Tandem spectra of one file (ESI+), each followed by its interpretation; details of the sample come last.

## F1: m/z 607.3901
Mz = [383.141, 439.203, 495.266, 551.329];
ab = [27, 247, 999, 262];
ann = ["", "C26H32O4P+", "C30H40O4P+", "C34H48O4P+ (C4H8 lost)"]
Assignment: Likely formula C38H55O4P ([M+H]+, ion C38H56O4P+). Class: Organic phosphoric acids and derivatives. Eluted at 1266 s.
Candidates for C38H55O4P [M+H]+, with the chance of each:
- 0.16 CC(C)(C)c1ccc(OP(=O)(Oc2ccc(C(C)(C)C)cc2C(C)(C)C)Oc2ccc(C(C)(C)C)cc2C(C)(C)C)cc1 (in silico)
- 0.04 (2-tert-butylphenyl) bis(2,4-ditert-butylphenyl) phosphate, CC(C)(C)c1ccc(OP(=O)(Oc2ccccc2C(C)(C)C)Oc2ccc(C(C)(C)C)cc2C(C)(C)C)c(C(C)(C)C)c1
- 0.80 not listed

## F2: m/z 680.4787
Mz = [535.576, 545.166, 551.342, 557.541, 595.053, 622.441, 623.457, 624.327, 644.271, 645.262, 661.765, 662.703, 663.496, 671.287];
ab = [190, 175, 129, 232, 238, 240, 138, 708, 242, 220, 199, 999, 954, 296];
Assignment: Best ion formula, uncertain: C42H67NO4P+. Another ion of the same compound would help confirm this. Much of the strong signal is not assigned to this ion. Eluted at 1269 s.

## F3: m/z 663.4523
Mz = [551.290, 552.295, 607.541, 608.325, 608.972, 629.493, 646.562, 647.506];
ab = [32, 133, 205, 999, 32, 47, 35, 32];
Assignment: Composition C42H64O4P+; not identified further. A better scan would help confirm this. Much of the strong signal is not assigned to this ion. Eluted at 1282 s.

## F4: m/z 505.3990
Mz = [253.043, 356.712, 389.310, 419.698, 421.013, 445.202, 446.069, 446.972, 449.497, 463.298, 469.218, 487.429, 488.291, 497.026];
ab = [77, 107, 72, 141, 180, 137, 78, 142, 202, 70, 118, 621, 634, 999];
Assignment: Best ion formula, uncertain: C30H53N2O4+. A better scan would help confirm this. Much of the strong signal is not assigned to this ion. Eluted at 1284 s.

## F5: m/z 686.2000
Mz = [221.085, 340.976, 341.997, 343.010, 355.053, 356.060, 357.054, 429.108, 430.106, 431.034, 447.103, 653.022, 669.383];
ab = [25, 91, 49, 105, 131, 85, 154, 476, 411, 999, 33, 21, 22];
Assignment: Reads as siloxane background ion. A better scan would help confirm this. Eluted at 1302 s.

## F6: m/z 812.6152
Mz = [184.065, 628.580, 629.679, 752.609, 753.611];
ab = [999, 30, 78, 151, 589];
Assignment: Best ion formula, uncertain: C46H87NO8P+. A better scan would help confirm this. Eluted at 1309 s.

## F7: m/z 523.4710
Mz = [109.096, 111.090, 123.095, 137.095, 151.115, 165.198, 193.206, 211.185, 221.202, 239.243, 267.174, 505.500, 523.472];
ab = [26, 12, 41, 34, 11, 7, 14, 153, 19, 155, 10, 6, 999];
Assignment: Composition C33H63O4+; not identified further. A better scan would help confirm this. Eluted at 1316 s.

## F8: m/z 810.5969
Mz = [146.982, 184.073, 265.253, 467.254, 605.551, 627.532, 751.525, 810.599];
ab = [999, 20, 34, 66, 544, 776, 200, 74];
ann = ["C2H5NaO4P+", "", "", "C23H41NaO6P+", "", "", "C41H77NaO8P+ (C3H9N lost)", "C44H86NNaO8P+ (precursor)"]
Assignment: Best ion formula, uncertain: C44H86NNaO8P+. A better scan would help confirm this. Eluted at 1320 s.

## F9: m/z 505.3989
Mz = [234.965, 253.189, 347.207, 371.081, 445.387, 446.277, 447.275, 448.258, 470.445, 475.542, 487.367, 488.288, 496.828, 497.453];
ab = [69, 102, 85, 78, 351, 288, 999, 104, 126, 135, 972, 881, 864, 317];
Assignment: Best ion formula, uncertain: C30H53N2O4+. A better scan would help confirm this. Eluted at 1323 s.

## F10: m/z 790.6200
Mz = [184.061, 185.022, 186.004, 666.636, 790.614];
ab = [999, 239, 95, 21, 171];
ann = ["C8H10NO4+", "", "C6H4NO6+", "", "C47H84NO8+ (precursor)"]
Assignment: Best ion formula, uncertain: C47H84NO8+. Eluted at 1327 s.

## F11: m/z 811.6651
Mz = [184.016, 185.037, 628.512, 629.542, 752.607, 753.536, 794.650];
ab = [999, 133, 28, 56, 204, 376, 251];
ann = ["C7H7NO3P+", "C8H10O3P+", "", "", "", "", "C47H89NO6P+ (NH3 lost)"]
Assignment: Likely formula C47H91N2O6P ([M+H]+, ion C47H92N2O6P+). A better scan would help confirm this. Eluted at 1327 s.

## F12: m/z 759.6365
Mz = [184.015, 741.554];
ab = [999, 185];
ann = ["C7H7NO3P+", ""]
Assignment: A weak lead: SM 38:1;O2, C43H87N2O6P, [M+H]+. Eluted at 1328 s.

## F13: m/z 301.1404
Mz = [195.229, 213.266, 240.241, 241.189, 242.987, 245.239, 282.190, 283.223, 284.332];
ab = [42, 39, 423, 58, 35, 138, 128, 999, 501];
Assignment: Best ion formula, uncertain: C16H22NaO4+. A better scan would help confirm this. Eluted at 1332 s.

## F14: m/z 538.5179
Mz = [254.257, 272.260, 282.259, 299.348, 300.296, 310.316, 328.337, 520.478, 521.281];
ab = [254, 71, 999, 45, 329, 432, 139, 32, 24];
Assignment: Composition C34H68NO3+; not identified further. A better scan would help confirm this. Much of the strong signal is not assigned to this ion. Eluted at 1343 s.

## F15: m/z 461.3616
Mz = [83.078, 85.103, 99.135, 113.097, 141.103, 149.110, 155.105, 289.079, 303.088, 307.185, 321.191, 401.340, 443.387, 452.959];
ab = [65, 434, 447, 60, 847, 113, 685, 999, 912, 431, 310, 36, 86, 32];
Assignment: Best ion formula, uncertain: C29H49O4+. A better scan would help confirm this. Much of the strong signal is not assigned to this ion. Eluted at 1344 s.

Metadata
MS platform: LTQ Velos ETD
Sample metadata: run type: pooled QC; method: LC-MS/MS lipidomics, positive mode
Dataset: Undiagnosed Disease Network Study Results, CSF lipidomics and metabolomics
